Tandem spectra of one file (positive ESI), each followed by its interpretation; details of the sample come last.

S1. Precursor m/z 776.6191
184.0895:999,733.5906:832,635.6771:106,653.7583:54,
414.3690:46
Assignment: Likely the lipid PE 38:0 (C43H86NO8P, [M+H]+). This scan alone may not settle the call. Retention 22.6 min.

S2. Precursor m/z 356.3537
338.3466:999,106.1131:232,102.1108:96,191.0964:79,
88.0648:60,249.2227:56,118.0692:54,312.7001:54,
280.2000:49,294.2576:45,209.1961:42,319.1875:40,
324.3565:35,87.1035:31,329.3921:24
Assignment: Ion formula probably C22H46NO2+. Retention 22.6 min.

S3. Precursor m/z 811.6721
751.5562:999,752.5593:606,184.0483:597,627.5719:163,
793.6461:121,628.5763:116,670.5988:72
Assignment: Ion formula probably C47H92N2O6P+. This scan alone may not settle the call. Some main peaks are unassigned, so the spectrum may be mixed. Retention 22.6 min.

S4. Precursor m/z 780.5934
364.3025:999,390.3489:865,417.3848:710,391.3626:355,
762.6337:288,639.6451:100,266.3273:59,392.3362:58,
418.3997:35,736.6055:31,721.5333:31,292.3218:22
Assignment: Ion formula probably C45H83NO7P+. Likely class: Glycerophospholipids. Retention 22.7 min.
Peak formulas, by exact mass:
m/z 364.3025 C26H38N+

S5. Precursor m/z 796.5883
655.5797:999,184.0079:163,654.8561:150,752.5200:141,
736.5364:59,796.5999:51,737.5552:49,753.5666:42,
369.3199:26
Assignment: Ion formula probably C45H83NO8P+. Likely class: Glycerophospholipids. Retention 22.7 min.
Peak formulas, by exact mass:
m/z 655.5797 C40H80O4P+

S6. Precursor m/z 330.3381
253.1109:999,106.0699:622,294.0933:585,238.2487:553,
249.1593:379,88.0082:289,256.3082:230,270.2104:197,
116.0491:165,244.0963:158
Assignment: Ion formula probably C20H44NO2+. Some main peaks are unassigned, so the spectrum may be mixed. Retention 22.7 min.

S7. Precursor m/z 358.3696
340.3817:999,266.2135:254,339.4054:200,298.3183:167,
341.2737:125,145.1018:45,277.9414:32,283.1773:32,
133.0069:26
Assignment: Ion formula probably C22H48NO2+. Some main peaks are unassigned, so the spectrum may be mixed. Retention 22.8 min.

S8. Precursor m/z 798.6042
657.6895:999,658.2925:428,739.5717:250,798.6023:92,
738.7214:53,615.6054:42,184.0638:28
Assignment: Ion formula C45H85NO8P+; adduct and structure open. This scan alone may not settle the call. Some main peaks are unassigned, so the spectrum may be mixed. Retention 22.8 min.

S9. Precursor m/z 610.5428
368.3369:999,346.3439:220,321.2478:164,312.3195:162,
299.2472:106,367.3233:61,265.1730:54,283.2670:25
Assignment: Ion formula probably C37H72NO5+. This scan alone may not settle the call. Retention 22.8 min.

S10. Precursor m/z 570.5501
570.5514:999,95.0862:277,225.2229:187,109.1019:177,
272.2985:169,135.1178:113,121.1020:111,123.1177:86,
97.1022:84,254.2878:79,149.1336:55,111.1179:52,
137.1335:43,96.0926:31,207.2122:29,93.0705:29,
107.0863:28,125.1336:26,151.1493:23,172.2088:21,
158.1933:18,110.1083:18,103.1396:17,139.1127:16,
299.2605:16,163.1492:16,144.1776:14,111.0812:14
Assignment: Low-mass fragments fit 163.1492 C12H19+, 151.1493 C11H19+, 149.1336 C11H17+, 139.1127 C9H15O+, 137.1335 C10H17+, 135.1178 C10H15+, 125.1336 C9H17+, 123.1177 C9H15+, 121.1020 C9H13+, 111.1179 C8H15+, 111.0812 C7H11O+, 109.1019 C8H13+, 107.0863 C8H11+, 97.1022 C7H13+, 95.0862 C7H11+, 93.0705 C7H9+. Tentative formulas, best first: C35H72NO4+ (score 0.39, explains 78%). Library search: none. Retention 22.8 min.

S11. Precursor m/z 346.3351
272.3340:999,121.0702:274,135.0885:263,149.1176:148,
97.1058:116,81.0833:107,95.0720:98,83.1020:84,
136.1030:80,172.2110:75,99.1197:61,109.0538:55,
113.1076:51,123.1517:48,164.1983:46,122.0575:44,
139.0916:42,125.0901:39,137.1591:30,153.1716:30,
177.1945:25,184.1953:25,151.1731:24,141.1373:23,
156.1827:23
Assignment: Mass differences fit C2H2O3 to 272.3340. Low-mass fragments fit 113.1076 C6H13N2+. No confident formula. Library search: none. Retention 22.9 min.

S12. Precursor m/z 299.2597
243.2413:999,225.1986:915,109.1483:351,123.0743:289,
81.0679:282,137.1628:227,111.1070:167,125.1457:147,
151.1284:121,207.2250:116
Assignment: Ion formula C18H35O3+; adduct and structure open. This scan alone may not settle the call. Some main peaks are unassigned, so the spectrum may be mixed. Retention 22.9 min.

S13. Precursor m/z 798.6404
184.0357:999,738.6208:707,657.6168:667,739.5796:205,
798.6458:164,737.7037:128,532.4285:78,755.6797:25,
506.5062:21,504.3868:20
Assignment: Ion formula C46H89NO7P+; adduct and structure open. This scan alone may not settle the call. Retention 22.9 min.

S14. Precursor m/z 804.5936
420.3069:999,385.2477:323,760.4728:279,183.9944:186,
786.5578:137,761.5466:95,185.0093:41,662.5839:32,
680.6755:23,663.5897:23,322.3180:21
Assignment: Ion formula C47H83NO7P+; adduct and structure open. This scan alone may not settle the call. Retention 23.0 min.

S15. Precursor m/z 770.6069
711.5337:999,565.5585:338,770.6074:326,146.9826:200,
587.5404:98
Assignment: Ion C42H86NNaO7P+, likely [M+Na]+ of C42H86NO7P; structure open. Likely class: Glycerophospholipids. Retention 23.0 min.
Peak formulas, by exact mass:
m/z 770.6074 C42H86NNaO7P+ precursor
m/z 711.5337 C39H77NaO7P+ loss of C3H9N
m/z 565.5585 C37H73O3+
m/z 146.9826 C2H5NaO4P+

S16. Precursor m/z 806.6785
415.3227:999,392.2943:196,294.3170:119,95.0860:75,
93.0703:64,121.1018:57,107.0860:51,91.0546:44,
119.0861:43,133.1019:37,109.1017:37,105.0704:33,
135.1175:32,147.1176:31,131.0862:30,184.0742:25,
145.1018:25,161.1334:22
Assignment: Low-mass fragments fit 121.1018 C9H13+, 107.0860 C8H11+, 95.0860 C7H11+, 93.0703 C7H9+. No confident formula. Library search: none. Retention 23.0 min.

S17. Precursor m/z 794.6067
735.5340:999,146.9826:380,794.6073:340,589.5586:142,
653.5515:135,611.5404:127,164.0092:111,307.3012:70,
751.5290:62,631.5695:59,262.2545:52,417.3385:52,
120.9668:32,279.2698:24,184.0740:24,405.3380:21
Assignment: A weak lead: PC O-36:2, C44H86NO7P, [M+Na]+. Retention 23.0 min.
Peak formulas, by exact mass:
m/z 794.6073 C44H86NNaO7P+ precursor
m/z 735.5340 C41H77NaO7P+ loss of C3H9N
m/z 631.5695 C41H75O4+
m/z 589.5586 C39H73O3+
m/z 417.3385 C27H45O3+
m/z 307.3012 C21H39O+
m/z 262.2545 C18H32N+
m/z 164.0092 C2H8NNaO4P+
m/z 146.9826 C2H5NaO4P+

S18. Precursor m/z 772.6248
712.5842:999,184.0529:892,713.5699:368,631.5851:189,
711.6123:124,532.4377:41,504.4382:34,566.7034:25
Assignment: Ion formula probably C44H87NO7P+. This scan alone may not settle the call. Retention 23.1 min.

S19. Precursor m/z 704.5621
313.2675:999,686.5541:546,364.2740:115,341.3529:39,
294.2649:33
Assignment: Ion formula probably C39H79NO7P+. Retention 23.1 min.
Peak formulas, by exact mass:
m/z 686.5541 C39H77NO6P+ loss of H2O

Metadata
Sample origin: Homo sapiens
MS platform: LTQ Orbitrap Velos
Material: cells
Time: 48 h
Strain: HEK293T
Project: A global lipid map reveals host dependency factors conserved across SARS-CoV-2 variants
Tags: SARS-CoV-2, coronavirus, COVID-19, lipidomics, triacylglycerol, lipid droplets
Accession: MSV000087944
